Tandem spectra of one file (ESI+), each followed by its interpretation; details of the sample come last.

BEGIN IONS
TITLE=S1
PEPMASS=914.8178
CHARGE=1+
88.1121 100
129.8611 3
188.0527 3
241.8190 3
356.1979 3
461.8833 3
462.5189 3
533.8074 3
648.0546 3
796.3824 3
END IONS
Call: Tentative composition C58H108NO6+. RT 821 s. CE 22.5.

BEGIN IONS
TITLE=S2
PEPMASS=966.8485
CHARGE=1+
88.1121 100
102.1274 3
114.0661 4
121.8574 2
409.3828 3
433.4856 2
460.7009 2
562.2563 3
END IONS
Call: Tentative composition C62H112NO6+. A better scan would help confirm this. RT 823 s. CE 22.5.

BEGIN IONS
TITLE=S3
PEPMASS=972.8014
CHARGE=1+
68.0475 15
68.0511 19
184.8833 21
281.1313 19 C22H17+
489.2648 20 C31H37O5+
501.7227 19
576.4678 20
590.0690 21
627.5349 100 C41H71O4+
END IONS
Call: Ion C63H106NO6+, likely [M+NH4]+ of C63H102O6; structure open. RT 823 s. CE 22.5.

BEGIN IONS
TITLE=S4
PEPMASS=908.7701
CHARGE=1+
88.1125 29
95.0863 20 C7H11+
100.0390 17
180.9842 20
563.5038 100 C36H67O4+
749.5716 22
END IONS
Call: Tentative composition C58H102NO6+. RT 823 s. CE 22.5.

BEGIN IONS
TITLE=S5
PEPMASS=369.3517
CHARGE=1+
71.0856 4 C5H11+
95.0856 5 C7H11+
97.1012 4 C7H13+
102.1280 5
109.1013 5 C8H13+
121.1005 5 C9H13+
126.9831 4
128.1427 7
135.1166 8 C10H15+
147.1168 7 C11H15+
149.1324 4 C11H17+
161.1324 19 C12H17+
175.1479 5 C13H19+
194.8718 4
213.1964 5
215.1806 4 C16H23+
369.3508 100 C27H45+ precursor
END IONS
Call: [M+H-H2O]+ of C27H46O; a weak lead is Cholesterol, CC(C)CCCC(C)C1CCC2C3CC=C4CC(O)CCC4(C)C3CCC12C or something close to it. RT 824 s. CE 22.5.
Possible structures (probability): Cholesterol, CC(C)CCCC(C)C1CCC2C3CC=C4CC(O)CCC4(C)C3CCC12C as [M+H-H2O]+: 0.16 | 5-beta-cholestan-3-beta,6-beta-diol, CC(C)CCCC(C)C1CCC2C3CC(O)C4CC(O)CCC4(C)C3CCC12C as [M+H-2H2O]+: 0.07 | 5alpha-Hydroxycholesterol, CC(C)CCCC(C)C1CCC2C3CCC4(O)CC(O)CCC4(C)C3CCC12C as [M+H-2H2O]+: 0.05 | CCCCCCC(C)C1CCC2C3CC=C4CC(O)CCC4(C)C3CCC12C as [M+H-H2O]+: 0.04 | 5beta-cholestane-3alpha,7alpha-diol, CC(C)CCCC(C)C1CCC2C3C(O)CC4CC(O)CCC4(C)C3CCC12C as [M+H-2H2O]+: 0.04 | not listed: 0.64

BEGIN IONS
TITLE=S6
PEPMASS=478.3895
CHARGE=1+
88.1121 100 C5H14N+
END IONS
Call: Tentative composition C29H52NO4+. RT 824 s. CE 22.5.

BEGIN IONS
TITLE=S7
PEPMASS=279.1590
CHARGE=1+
57.0703 3
149.0235 100 C8H5O3+
205.0860 3
END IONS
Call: Ion C16H23O4+, likely [M+H]+ of C16H22O4; structure open. Class: Benzene and substituted derivatives. RT 825 s. CE 22.5.
Possible structures for C16H22O4 [M+H]+ (probability): Dibutyl phthalate, CCCCOC(=O)c1ccccc1C(=O)OCCCC: 0.44 | Diisobutyl phthalate, CC(C)COC(=O)c1ccccc1C(=O)OCC(C)C: 0.07 | Butyl isobutyl phthalate, CCCCOC(=O)c1ccccc1C(=O)OCC(C)C: 0.06 | Octyl hydrogen phthalate, CCCCCCCCOC(=O)c1ccccc1C(=O)O: 0.05 | not listed: 0.38

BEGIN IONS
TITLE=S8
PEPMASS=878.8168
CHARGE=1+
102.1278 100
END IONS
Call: Tentative composition C55H108NO6+. Class: Glycerolipids. RT 826 s. CE 22.5.

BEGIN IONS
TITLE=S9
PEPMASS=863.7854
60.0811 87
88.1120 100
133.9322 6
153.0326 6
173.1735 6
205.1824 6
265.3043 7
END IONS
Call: Tentative composition C54H104NO6+. What was isolated is the M+1 isotope of that ion. RT 831 s. CE 22.5.

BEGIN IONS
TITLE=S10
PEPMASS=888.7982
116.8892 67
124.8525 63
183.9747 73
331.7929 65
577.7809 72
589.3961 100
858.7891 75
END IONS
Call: Tentative composition C56H106NO6+. A better scan would help confirm this. Much of the strong signal is not assigned to this ion. RT 831 s. CE 22.5.

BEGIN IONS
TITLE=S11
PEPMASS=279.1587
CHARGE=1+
57.0702 3
149.0234 100 C8H5O3+
205.0858 3
END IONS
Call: Ion C16H23O4+, likely [M+H]+ of C16H22O4; structure open. RT 833 s. CE 22.5.
Possible structures for C16H22O4 [M+H]+ (probability): Dibutyl phthalate, CCCCOC(=O)c1ccccc1C(=O)OCCCC: 0.44 | Diisobutyl phthalate, CC(C)COC(=O)c1ccccc1C(=O)OCC(C)C: 0.09 | Butyl isobutyl phthalate, CCCCOC(=O)c1ccccc1C(=O)OCC(C)C: 0.05 | Octyl hydrogen phthalate, CCCCCCCCOC(=O)c1ccccc1C(=O)O: 0.05 | not listed: 0.37

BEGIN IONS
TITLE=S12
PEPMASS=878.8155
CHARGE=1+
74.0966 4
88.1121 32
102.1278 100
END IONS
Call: Tentative composition C55H108NO6+. RT 834 s. CE 22.5.

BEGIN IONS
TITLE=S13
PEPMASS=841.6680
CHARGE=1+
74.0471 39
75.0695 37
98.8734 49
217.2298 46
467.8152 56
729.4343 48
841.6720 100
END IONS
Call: Composition C51H94KO6+; not identified further. This ion alone may not settle the call. Much of the strong signal is not assigned to this ion. RT 836 s. CE 22.5.

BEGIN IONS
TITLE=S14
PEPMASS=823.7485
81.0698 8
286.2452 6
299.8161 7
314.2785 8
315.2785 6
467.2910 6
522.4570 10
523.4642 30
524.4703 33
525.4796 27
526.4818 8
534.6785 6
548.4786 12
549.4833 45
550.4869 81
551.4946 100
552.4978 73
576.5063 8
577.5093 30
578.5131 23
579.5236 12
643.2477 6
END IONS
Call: Composition C50H99N2O6+; not identified further. This ion alone may not settle the call. RT 836 s. CE 22.5.

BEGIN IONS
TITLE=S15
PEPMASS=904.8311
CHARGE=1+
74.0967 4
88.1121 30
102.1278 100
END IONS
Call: Tentative composition C57H110NO6+. RT 837 s. CE 22.5.

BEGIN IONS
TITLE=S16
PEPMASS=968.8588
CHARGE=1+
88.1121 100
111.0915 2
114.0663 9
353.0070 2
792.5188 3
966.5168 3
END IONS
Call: Tentative composition C62H112NO6+. What was isolated is the M+2 isotope of that ion. RT 837 s. CE 22.5.

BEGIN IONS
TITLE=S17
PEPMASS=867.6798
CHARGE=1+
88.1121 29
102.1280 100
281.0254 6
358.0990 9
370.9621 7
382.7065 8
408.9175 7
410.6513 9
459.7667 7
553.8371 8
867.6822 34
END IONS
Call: Tentative composition C53H96KO6+. This ion alone may not settle the call. Much of the strong signal is not assigned to this ion. RT 838 s. CE 22.5.

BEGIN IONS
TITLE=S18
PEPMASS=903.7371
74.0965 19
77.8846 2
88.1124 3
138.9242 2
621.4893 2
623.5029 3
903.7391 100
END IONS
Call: Composition C57H100NaO6+; not identified further. A better scan would help confirm this. RT 838 s. CE 22.5.

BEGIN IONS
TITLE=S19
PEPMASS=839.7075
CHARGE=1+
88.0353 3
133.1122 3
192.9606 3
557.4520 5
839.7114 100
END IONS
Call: Composition C52H96NaO6+; not identified further. This ion alone may not settle the call. RT 839 s. CE 22.5.

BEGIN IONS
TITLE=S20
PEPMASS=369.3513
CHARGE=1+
74.8896 4
77.0265 4
81.0698 4 C6H9+
83.0856 4 C6H11+
87.0975 4
95.0857 7 C7H11+
98.9723 4
109.1009 4 C8H13+
121.1023 5
135.1176 7 C10H15+
137.1329 4 C10H17+
161.1324 18 C12H17+
175.1339 5
273.1226 4
282.1644 4
300.8492 4
369.3508 100 C27H45+ precursor
END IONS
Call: Tentative composition C27H45+. A better scan would help confirm this. RT 841 s. CE 22.5.
Possible structures (probability): CC(C)=CCCC(C)C1CCC2C3CC=C4CCCCC4(C)C3CCC12C as [M+H]+: 0.07 | Cholesterol, CC(C)CCCC(C)C1CCC2C3CC=C4CC(O)CCC4(C)C3CCC12C as [M+H-H2O]+: 0.04 | C=C(CCCC(C)C)C1CCC2C3CC=C4CCCCC4(C)C3CCC12C as [M+H]+: 0.03 | not listed: 0.86

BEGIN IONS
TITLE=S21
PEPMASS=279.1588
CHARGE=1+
57.0702 3
149.0234 100 C8H5O3+
205.0858 3
END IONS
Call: Ion C16H23O4+, likely [M+H]+ of C16H22O4; structure open. RT 841 s. CE 22.5.
Possible structures for C16H22O4 [M+H]+ (probability): Dibutyl phthalate, CCCCOC(=O)c1ccccc1C(=O)OCCCC: 0.44 | Diisobutyl phthalate, CC(C)COC(=O)c1ccccc1C(=O)OCC(C)C: 0.09 | Butyl isobutyl phthalate, CCCCOC(=O)c1ccccc1C(=O)OCC(C)C: 0.05 | Octyl hydrogen phthalate, CCCCCCCCOC(=O)c1ccccc1C(=O)O: 0.05 | not listed: 0.37

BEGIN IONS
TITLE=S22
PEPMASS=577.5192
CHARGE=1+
57.0702 7 C4H9+
81.0696 9 C6H9+
83.0856 9 C6H11+
85.1012 8 C6H13+
95.0856 11 C7H11+
97.1009 10 C7H13+
109.1015 8 C8H13+
169.2198 8
239.2376 7 C16H31O+
299.8644 9
577.5183 100 C37H69O4+ precursor
END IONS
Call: Ion C37H69O4+, likely [M+H-H2O]+ of C37H70O5; structure open. Class: Glycerolipids. RT 841 s. CE 22.5.

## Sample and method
Species: Homo sapiens
Instrument: Thermo Q Exactive Orbitrap
Strain: HepG2
Time: 24 h
Material: HepG2 cells
Method: Reversed phase; Acquity CSH C18 (100 x 2.1mm, 1.7um)
Treatment: desaturase inhibitor
Sample: variable: SDC_i
Study: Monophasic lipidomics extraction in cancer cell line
